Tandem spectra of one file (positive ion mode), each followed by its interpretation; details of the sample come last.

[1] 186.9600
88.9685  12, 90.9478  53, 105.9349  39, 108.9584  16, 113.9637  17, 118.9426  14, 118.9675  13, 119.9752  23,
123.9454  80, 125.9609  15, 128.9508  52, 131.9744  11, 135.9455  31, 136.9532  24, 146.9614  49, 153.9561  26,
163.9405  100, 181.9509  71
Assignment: Likely inorganic or metal-containing ion. Elutes at 0.5 min.

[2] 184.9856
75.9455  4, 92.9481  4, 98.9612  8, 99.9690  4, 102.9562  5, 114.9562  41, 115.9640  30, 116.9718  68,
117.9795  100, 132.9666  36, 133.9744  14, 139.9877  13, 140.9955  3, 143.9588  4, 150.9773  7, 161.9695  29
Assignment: Likely inorganic or metal-containing ion. Elutes at 0.6 min.

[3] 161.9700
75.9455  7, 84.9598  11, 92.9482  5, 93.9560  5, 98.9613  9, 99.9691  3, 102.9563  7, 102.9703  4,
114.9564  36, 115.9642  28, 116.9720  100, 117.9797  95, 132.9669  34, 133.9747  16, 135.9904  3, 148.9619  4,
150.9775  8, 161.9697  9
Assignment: Likely inorganic or metal-containing ion. Elutes at 0.6 min.

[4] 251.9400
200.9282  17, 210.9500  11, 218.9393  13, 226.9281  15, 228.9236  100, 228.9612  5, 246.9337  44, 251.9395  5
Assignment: Likely inorganic or metal-containing ion. Elutes at 0.6 min.

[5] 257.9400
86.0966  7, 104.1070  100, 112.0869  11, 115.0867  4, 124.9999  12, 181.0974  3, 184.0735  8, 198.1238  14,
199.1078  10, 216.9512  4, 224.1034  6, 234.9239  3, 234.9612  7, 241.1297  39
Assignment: No annotation. Elutes at 0.6 min.

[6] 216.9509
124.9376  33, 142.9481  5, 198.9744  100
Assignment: Likely inorganic or metal-containing ion. Elutes at 0.6 min.

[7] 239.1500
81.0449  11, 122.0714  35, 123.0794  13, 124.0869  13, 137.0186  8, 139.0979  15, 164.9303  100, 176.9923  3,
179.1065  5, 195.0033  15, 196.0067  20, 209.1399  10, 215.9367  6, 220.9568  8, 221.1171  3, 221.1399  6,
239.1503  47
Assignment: The ion is C11H19N4O2+. A better scan would help confirm this. Elutes at 0.6 min.

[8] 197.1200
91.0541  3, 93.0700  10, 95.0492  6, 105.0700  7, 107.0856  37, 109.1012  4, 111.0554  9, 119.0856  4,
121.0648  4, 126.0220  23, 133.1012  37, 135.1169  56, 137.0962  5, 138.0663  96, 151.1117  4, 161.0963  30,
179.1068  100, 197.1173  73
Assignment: Ion C11H17O3+, likely [M+H]+ of C11H16O3; structure open. Elutes at 0.6 min.
Annotated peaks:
  197.1173 = C11H17O3+ precursor
  179.1068 = C11H15O2+ (H2O lost)
  161.0963 = C11H13O+ (2 H2O lost)
  151.1117 = C10H15O+ (CH2O2 lost)
  137.0962 = C9H13O+ (C2H4O2 lost)
  135.1169 = C10H15+ (CH2O3 lost)
  133.1012 = C10H13+ (CH2O2 + H2O lost)
  109.1012 = C8H13+ (C3H4O3 lost)
  107.0856 = C8H11+ (C3H6O3 lost)
  105.0700 = C8H9+ (C3H8O3 lost)
  95.0492 = C6H7O+
  93.0700 = C7H9+
Chance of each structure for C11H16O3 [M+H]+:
  Loliolide, CC1(C)CC(O)CC2(C)OC(=O)C=C12: 0.28
  something else: 0.72

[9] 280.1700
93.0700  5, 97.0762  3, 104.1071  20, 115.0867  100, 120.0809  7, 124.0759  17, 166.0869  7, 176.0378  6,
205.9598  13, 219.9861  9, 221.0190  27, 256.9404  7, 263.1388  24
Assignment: Low-mass fragments fit 124.0759 C7H10NO+, 120.0809 C8H10N+, 115.0867 C5H11N2O+, 104.1071 C5H14NO+. Often a marker: 104.1071 (choline); isomers are possible. Elutes at 0.7 min.

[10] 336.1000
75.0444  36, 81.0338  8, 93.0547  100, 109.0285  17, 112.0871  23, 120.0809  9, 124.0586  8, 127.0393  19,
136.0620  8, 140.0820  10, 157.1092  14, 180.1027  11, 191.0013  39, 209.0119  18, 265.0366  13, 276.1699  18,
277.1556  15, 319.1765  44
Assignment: Low-mass fragments fit 140.0820 C6H10N3O+, 136.0620 C5H6N5+, 127.0393 C6H7O3+, 120.0809 C8H10N+, 112.0871 C5H10N3+, 109.0285 C6H5O2+, 93.0547 C3H9O3+, 81.0338 C5H5O+, 75.0444 C3H7O2+. Elutes at 0.7 min.

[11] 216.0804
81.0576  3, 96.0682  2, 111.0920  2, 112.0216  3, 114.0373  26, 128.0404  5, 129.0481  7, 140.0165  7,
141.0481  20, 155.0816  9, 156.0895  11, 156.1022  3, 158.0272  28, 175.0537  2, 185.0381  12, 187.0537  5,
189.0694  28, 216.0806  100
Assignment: Ion formula probably C8H14N3O2S+. The call may need more than this one scan. Elutes at 0.9 min.
Annotated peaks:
  216.0806 = C8H14N3O2S+ precursor
  189.0694 = C7H13N2O2S+ (HCN lost)
  187.0537 = C7H11N2O2S+ (CH3N lost)
  185.0381 = C7H9N2O2S+ (CH5N lost)
  175.0537 = C6H11N2O2S+ (C2H3N lost)
  158.0272 = C6H8NO2S+ (C2H6N2 lost)
  156.1022 = C8H14NO2+ (N2S lost)
  155.0816 = C7H11N2O2+ (CH3NS lost)
  141.0481 = C6H9N2S+ (C2H5NO2 lost)
  140.0165 = C6H6NOS+ (C2H8N2O lost)
  129.0481 = C5H9N2S+ (C3H5NO2 lost)
  114.0373 = C5H8NS+
  112.0216 = C5H6NS+
  111.0920 = C6H11N2+
Chance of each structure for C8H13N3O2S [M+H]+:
  Ovothiol B, CNC(Cc1c(S)ncn1C)C(=O)O: 0.47
  something else: 0.53

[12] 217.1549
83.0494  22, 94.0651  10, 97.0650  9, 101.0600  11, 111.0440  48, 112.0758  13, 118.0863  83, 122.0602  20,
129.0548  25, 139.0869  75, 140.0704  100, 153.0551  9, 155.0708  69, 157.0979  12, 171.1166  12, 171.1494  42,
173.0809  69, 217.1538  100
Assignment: Ion C10H21N2O3+, likely [M+H]+ of C10H20N2O3; structure open. Likely class: Carboxylic acids and derivatives. A better scan would help confirm this. Elutes at 1.3 min.
Annotated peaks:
  217.1538 = C10H21N2O3+ precursor
  171.1494 = C9H19N2O+ (CH2O2 lost)
  157.0979 = C7H13N2O2+ (C3H8O lost)
  140.0704 = C7H10NO2+ (C3H11NO lost)
  139.0869 = C7H11N2O+ (C3H10O2 lost)
  129.0548 = C6H9O3+ (C4H12N2 lost)
  122.0602 = C7H8NO+ (C3H13NO2 lost)
  118.0863 = C5H12NO2+ (C5H9NO lost)
  112.0758 = C6H10NO+
  111.0440 = C6H7O2+
  101.0600 = C5H9O2+
  97.0650 = C6H9O+
  94.0651 = C6H8N+
  83.0494 = C5H7O+

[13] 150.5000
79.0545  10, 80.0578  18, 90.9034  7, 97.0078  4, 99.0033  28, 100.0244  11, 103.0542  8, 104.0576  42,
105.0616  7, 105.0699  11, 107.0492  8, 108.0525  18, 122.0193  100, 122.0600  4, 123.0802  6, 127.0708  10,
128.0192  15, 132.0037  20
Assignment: No annotation. Elutes at 1.3 min.

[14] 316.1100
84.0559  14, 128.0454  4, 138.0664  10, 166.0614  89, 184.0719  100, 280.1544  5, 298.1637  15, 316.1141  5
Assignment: Low-mass fragments fit 138.0664 C6H8N3O+, 84.0559 C3H6N3+. Elutes at 1.4 min.

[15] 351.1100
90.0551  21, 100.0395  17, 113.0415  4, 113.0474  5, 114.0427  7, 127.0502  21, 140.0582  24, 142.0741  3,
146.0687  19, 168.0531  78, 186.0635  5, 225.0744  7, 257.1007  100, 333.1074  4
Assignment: Low-mass fragments fit 127.0502 C5H7N2O2+, 100.0395 C4H6NO2+, 90.0551 C3H8NO2+. Elutes at 1.4 min.

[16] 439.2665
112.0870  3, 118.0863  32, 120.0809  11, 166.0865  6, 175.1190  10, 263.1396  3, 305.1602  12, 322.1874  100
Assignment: Low-mass fragments fit 120.0809 C8H10N+, 118.0863 C5H12NO2+. Elutes at 1.5 min.

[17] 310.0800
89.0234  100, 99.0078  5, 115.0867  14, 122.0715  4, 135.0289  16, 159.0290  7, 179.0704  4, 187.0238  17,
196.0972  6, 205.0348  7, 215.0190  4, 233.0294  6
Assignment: Formula candidates: C9H17N3O7P+ 0.25. Low-mass fragments fit 159.0290 C6H7O5+, 115.0867 C5H11N2O+, 99.0078 C4H3O3+, 89.0234 C3H5O3+. Elutes at 1.5 min.

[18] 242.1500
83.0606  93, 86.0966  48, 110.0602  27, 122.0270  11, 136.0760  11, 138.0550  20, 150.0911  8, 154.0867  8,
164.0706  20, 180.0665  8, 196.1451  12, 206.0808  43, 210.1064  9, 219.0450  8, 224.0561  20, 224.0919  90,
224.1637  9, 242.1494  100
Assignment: Ion formula probably C11H20N3O3+. Elutes at 1.9 min.
Annotated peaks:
  242.1494 = C11H20N3O3+ precursor
  196.1451 = C10H18N3O+ (CH2O2 lost)
  164.0706 = C9H10NO2+ (C2H10N2O lost)
  154.0867 = C8H12NO2+ (C3H8N2O lost)
  150.0911 = C9H12NO+ (C2H8N2O2 lost)
  138.0550 = C7H8NO2+
  136.0760 = C8H10NO+
  110.0602 = C6H8NO+
  86.0966 = C5H12N+
  83.0606 = C4H7N2+

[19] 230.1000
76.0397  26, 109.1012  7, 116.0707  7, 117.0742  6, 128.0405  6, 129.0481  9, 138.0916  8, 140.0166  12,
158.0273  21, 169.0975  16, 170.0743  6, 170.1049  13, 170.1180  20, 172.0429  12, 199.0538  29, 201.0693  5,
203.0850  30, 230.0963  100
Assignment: Low-mass fragments fit 116.0707 C5H10NO2+, 76.0397 C2H6NO2+. Elutes at 2.1 min.

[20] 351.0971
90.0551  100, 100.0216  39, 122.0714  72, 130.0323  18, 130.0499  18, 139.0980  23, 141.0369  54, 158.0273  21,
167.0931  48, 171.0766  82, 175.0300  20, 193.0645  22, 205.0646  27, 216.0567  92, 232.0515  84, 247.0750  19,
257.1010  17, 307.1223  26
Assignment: Formula candidates: C11H19N4O7S+ 0.19. Low-mass fragments fit 171.0766 C7H11N2O3+, 167.0931 C7H11N4O+, 139.0980 C6H11N4+, 130.0499 C5H8NO3+, 122.0714 C6H8N3+, 90.0551 C3H8NO2+. Elutes at 2.2 min.

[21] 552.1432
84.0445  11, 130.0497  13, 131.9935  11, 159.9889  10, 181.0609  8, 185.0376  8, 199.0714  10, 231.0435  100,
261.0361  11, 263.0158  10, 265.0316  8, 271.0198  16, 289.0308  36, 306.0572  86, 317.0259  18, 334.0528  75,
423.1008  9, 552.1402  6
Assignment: Formula candidates: C27H26N3O8S+ 0.09. Low-mass fragments fit 130.0497 C5H8NO3+, 84.0445 C4H6NO+. Elutes at 2.3 min.

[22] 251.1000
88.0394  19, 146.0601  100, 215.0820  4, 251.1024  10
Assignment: Ion C12H15N2O4+, likely [M+H]+ of C12H14N2O4; structure open. Elutes at 2.3 min.
Annotated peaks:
  251.1024 = C12H15N2O4+ precursor
  146.0601 = C9H8NO+
  88.0394 = C3H6NO2+
Chance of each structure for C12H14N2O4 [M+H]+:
  2-acetamido-4-(2-aminophenyl)-4-oxobutanoic acid, CC(=O)NC(CC(=O)c1ccccc1N)C(=O)O: 0.13
  something else: 0.87

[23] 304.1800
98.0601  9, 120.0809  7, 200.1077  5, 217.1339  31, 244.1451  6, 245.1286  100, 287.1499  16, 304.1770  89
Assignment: Low-mass fragments fit 120.0809 C8H10N+, 98.0601 C5H8NO+. Elutes at 2.4 min.

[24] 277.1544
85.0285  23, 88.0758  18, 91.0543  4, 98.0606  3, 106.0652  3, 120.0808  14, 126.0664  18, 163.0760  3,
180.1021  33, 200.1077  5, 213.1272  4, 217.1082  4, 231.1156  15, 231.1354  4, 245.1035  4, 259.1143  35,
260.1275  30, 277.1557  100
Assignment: Precursor loses NH3 to 260.1275. Low-mass fragments fit 126.0664 C5H8N3O+, 120.0808 C8H10N+, 106.0652 C7H8N+, 98.0606 C5H8NO+, 91.0543 C7H7+, 88.0758 C4H10NO+, 85.0285 C4H5O2+. Often a marker: 120.0808 (phenylalanine immonium); isomers are possible. Elutes at 2.5 min.

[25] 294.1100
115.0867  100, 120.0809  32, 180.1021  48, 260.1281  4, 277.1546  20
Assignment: Low-mass fragments fit 120.0809 C8H10N+, 115.0867 C5H11N2O+. Often a marker: 120.0809 (phenylalanine immonium); isomers are possible. Elutes at 2.6 min.

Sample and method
Sample origin: Pseudo-nitzschia hasleana
Mass spectrometer: Q-Exactive
Run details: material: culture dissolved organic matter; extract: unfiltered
Project: Pseudonitzschia Metabolomes
Tags: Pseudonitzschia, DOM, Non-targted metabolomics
